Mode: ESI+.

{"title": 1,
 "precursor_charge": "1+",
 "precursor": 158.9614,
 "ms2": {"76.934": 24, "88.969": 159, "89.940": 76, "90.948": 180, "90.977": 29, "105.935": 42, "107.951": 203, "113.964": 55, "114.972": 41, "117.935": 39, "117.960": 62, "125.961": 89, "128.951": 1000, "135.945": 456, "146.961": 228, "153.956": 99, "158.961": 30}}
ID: Likely inorganic or metal-containing ion. Confidence 0.80. Elutes at 3.6 min.

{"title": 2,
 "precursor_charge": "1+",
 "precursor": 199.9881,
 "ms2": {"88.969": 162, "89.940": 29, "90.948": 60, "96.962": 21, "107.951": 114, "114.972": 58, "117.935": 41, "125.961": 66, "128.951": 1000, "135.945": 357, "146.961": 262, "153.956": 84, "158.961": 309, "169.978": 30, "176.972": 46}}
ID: Likely inorganic or metal-containing ion. Confidence 0.80. Elutes at 3.6 min.

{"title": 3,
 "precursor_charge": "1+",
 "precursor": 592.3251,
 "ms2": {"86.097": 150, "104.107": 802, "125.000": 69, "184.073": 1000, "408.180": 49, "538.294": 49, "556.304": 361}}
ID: Ion formula probably C28H51NO10P+. This ion alone may not settle the call. Confidence 0.88. Elutes at 3.6 min.
Fragment ions: 86.097 = C5H12N+; 104.107 = C5H14NO+; 125.000 = C2H6O4P+; 184.073 = C5H15NO4P+; 408.180 = C17H31NO8P+ (C11H20O2 lost); 538.294 = C28H45NO7P+ (3 H2O lost); 556.304 = C28H47NO8P+ (2 H2O lost)

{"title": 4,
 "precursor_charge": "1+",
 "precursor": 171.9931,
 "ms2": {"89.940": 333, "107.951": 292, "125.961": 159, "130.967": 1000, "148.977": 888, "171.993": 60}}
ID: Likely inorganic or metal-containing ion. Confidence 0.80. Elutes at 3.7 min.

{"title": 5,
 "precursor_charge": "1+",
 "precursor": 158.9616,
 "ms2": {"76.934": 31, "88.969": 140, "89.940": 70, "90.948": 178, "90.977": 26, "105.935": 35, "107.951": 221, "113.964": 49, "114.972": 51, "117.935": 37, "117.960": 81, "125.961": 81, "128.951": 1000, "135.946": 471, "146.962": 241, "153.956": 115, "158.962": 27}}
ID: Likely inorganic or metal-containing ion. Confidence 0.80. Elutes at 3.7 min.

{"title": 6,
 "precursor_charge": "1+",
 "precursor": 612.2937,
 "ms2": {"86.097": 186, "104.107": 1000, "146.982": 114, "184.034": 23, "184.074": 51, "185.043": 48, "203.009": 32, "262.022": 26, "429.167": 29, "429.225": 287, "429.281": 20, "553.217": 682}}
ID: Ion formula probably C28H48NNaO10P+. Confidence 0.66. Elutes at 3.7 min.
Fragment ions: 86.097 = C5H12N+; 104.107 = C5H14NO+; 146.982 = C2H5NaO4P+; 185.043 = C6H10NaO5+

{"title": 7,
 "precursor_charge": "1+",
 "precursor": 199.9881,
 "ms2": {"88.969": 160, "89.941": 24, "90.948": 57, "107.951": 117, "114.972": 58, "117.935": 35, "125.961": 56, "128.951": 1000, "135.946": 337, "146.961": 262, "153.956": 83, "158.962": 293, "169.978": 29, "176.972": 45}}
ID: Likely inorganic or metal-containing ion. Confidence 0.80. Elutes at 3.7 min.

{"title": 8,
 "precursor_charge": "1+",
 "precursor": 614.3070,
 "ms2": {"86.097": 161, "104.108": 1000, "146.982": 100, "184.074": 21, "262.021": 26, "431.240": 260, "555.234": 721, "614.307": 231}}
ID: Tentatively 2-(prostaglandin H2)-glycero-3-phosphocholine, CCCCCC(O)C=CC1C2CC(OO2)C1CC=CCCCC(=O)OC(CO)COP(=O)([O-])OCC[N+](C)(C)C or a related isomer (C28H50NO10P, [M+Na]+). Confidence 0.50. Elutes at 3.8 min.
Possible structures for C28H50NO10P [M+Na]+ (probability): 0.36 2-(prostaglandin H2)-glycero-3-phosphocholine, CCCCCC(O)C=CC1C2CC(OO2)C1CC=CCCCC(=O)OC(CO)COP(=O)([O-])OCC[N+](C)(C)C; 0.22 2-(prostaglandin E2)-glycero-3-phosphocholine, CCCCCC(O)C=CC1C(O)CC(=O)C1CC=CCCCC(=O)OC(CO)COP(=O)([O-])OCC[N+](C)(C)C; 0.42 other
Fragment ions: 86.097 = C5H12N+; 104.108 = C5H14NO+; 146.982 = C2H5NaO4P+; 555.234 = C25H41NaO10P+ (C3H9N lost); 614.307 = C28H50NNaO10P+ (precursor)

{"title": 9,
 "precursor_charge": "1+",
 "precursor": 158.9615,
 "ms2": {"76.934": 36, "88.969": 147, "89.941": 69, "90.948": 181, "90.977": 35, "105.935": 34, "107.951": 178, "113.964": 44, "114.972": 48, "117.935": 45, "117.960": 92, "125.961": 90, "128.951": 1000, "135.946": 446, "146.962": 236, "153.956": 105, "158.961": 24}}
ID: Likely inorganic or metal-containing ion. Confidence 0.80. Elutes at 3.8 min.

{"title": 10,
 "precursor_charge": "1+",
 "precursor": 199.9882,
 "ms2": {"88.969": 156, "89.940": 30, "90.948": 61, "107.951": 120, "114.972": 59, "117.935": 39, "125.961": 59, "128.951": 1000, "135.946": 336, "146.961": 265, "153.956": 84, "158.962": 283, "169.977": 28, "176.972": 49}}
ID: Likely inorganic or metal-containing ion. Confidence 0.80. Elutes at 3.8 min.

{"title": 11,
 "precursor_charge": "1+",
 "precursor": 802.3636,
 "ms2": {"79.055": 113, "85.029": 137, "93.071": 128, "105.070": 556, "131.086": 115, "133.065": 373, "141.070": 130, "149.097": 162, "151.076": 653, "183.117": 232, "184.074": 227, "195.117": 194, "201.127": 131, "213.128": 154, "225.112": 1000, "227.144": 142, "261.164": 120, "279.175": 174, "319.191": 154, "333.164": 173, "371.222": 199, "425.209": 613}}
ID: Fragments with one fitting formula: 149.097 C10H13O+, 141.070 C11H9+, 131.086 C10H11+, 105.070 C8H9+, 93.071 C7H9+, 85.029 C4H5O2+, 79.055 C6H7+. No confident formula. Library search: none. Elutes at 3.8 min.

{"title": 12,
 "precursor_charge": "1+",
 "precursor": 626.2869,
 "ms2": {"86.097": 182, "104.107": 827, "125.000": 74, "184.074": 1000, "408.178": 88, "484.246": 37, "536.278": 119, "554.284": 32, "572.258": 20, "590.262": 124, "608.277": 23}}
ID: Fragments with one fitting formula: 104.107 C5H14NO+, 86.097 C5H12N+. Possible markers: 104.107 (choline). No confident formula. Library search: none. Elutes at 3.9 min.

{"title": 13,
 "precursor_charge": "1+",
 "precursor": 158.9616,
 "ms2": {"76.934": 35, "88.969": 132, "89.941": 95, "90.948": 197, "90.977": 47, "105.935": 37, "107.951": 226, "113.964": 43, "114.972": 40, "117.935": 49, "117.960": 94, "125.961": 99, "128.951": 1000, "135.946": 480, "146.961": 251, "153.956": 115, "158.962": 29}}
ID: Likely inorganic or metal-containing ion. Confidence 0.80. Elutes at 3.9 min.

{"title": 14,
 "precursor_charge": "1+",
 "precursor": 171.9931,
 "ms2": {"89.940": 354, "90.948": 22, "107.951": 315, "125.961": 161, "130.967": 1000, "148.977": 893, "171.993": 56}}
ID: Likely inorganic or metal-containing ion. Confidence 0.80. Elutes at 3.9 min.

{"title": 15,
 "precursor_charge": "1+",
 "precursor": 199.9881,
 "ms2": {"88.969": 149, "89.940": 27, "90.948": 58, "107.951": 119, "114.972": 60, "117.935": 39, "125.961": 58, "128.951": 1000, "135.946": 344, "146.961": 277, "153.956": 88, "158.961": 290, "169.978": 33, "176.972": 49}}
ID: Likely inorganic or metal-containing ion. Confidence 0.80. Elutes at 3.9 min.

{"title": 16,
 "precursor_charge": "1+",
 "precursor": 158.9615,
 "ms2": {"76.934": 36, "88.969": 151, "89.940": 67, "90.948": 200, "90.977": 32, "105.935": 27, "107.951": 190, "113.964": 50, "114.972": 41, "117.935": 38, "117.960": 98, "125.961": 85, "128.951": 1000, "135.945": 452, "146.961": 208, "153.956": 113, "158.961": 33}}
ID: Likely inorganic or metal-containing ion. Confidence 0.80. Elutes at 4.0 min.

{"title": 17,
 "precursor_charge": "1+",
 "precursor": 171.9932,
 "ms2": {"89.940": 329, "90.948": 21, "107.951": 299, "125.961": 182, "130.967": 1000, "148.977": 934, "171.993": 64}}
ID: Likely inorganic or metal-containing ion. Confidence 0.80. Elutes at 4.0 min.

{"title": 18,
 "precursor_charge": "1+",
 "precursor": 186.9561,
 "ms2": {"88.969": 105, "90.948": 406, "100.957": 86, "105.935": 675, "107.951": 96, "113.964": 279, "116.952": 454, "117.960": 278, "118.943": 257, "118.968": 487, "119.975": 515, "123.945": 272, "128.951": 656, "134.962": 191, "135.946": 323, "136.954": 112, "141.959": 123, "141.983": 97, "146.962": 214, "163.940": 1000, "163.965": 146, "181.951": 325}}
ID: Likely inorganic or metal-containing ion. Confidence 0.80. Elutes at 4.0 min.

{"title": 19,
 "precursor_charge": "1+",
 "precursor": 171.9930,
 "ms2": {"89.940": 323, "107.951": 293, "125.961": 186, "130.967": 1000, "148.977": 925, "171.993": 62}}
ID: Likely inorganic or metal-containing ion. Confidence 0.80. Elutes at 4.1 min.

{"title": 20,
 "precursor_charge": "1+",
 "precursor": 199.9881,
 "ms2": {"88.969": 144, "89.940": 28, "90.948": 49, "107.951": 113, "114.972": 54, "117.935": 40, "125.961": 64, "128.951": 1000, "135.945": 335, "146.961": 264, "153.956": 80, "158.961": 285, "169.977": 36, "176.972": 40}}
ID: Likely inorganic or metal-containing ion. Confidence 0.80. Elutes at 4.1 min.

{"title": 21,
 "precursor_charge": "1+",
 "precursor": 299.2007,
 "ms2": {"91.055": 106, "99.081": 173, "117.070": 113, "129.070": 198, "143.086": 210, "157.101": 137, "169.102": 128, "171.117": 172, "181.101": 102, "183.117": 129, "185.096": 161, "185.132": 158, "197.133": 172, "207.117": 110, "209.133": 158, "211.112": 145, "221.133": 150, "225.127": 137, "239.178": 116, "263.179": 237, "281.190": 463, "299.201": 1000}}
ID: Composition C20H27O2+; not identified further. Confidence 1.00. Elutes at 4.1 min.
Fragment ions: 91.055 = C7H7+; 99.081 = C6H11O+; 117.070 = C9H9+ (C11H18O2 lost); 129.070 = C10H9+ (C10H18O2 lost); 143.086 = C11H11+ (C9H16O2 lost); 157.101 = C12H13+ (C8H14O2 lost); 169.102 = C13H13+ (C7H14O2 lost); 171.117 = C13H15+ (C7H12O2 lost); 181.101 = C14H13+ (C6H14O2 lost); 183.117 = C14H15+ (C6H12O2 lost); 185.096 = C13H13O+ (C7H14O lost); 197.133 = C15H17+ (C5H10O2 lost); 209.133 = C16H17+ (C4H10O2 lost); 211.112 = C15H15O+ (C5H12O lost); 221.133 = C17H17+ (C3H10O2 lost); 225.127 = C16H17O+ (C4H10O lost); 299.201 = C20H27O2+ (precursor)

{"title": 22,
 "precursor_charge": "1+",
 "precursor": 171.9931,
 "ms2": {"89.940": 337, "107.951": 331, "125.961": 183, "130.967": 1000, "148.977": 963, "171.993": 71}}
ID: Likely inorganic or metal-containing ion. Confidence 0.80. Elutes at 4.2 min.

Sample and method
Organism or sample type: Stachytarpheta cayennensis
MS platform: Q Exactive
Extract: methanol-water (4:1)
Latitude and longitude as deposited: 21.64 N, 158.07 W
Method: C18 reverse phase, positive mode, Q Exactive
Material: plant
Study: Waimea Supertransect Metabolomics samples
